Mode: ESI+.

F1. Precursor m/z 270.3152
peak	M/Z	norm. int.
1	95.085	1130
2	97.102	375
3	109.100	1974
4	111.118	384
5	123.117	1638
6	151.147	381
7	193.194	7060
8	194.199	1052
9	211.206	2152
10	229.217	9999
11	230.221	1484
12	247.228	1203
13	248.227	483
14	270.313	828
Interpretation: Ion formula probably C18H40N+. Much of the strong signal is not assigned to this ion. It comes off at 7.3 min.

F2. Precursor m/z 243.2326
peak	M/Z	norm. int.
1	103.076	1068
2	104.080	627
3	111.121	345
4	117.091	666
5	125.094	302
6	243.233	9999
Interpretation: Ion C15H31O2+, likely [M+H]+ of C15H30O2; structure open. Confidence 0.87. It comes off at 9.3 min.
Structure candidates for C15H30O2 [M+H]+, most likely first: Methyl tetradecanoate, CCCCCCCCCCCCCC(=O)OC, p=41%; 8-methylnonyl pentanoate, CCCCC(=O)OCCCCCCCC(C)C, p=8%; decan-5-yl pentanoate, CCCCCC(CCCC)OC(=O)CCCC, p=5%; Tridecyl acetate, CCCCCCCCCCCCCOC(C)=O, p=4%; none of these, p=42%
Peak assignments: 243.233 C15H31O2+ precursor; 117.091 C6H13O2+ (C9H18 lost); 103.076 C5H11O2+ (C10H20 lost)

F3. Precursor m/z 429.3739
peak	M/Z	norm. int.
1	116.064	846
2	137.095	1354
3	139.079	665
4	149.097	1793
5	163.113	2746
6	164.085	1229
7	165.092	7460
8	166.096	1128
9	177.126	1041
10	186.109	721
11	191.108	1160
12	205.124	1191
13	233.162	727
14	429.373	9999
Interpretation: The ion is C29H49O2+. This scan alone may not settle the call. Confidence 0.96. It comes off at 12.1 min.
Structure candidates for C29H48O2 [M+H]+, most likely first: Cc1c(C)c2c(c(C)c1O)CCC(C)(C=CCC(C)CCCC(C)CCCC(C)C)O2, p=23%; none of these, p=77%
Peak assignments: 429.373 C29H49O2+ precursor; 191.108 C12H15O2+; 165.092 C10H13O2+; 149.097 C10H13O+

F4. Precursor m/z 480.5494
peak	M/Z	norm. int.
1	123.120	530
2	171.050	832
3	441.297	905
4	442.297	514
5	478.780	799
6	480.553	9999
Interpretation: Ion formula probably C33H70N+. This scan alone may not settle the call. It comes off at 10.8 min.

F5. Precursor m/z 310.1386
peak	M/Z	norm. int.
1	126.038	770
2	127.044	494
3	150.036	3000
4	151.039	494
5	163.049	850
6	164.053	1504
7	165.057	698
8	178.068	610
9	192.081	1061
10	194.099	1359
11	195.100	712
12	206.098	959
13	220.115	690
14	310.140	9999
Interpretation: Ranked ion formulas (unconfirmed): C18H20N3S+ 0.25. It comes off at 7.0 min.

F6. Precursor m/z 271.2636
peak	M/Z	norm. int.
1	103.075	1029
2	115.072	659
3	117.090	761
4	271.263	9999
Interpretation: The ion is C17H35O2+. This scan alone may not settle the call. It comes off at 10.2 min.

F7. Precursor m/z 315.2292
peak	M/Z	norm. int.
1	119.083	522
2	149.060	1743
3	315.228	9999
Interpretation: The ion is C19H32NaO2+. Another ion of the same compound would help confirm this. It comes off at 9.0 min.

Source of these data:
Species: Cyanobacteria
Instrument: maXis
Data set: Cyanobacteria Plate 32 33 34
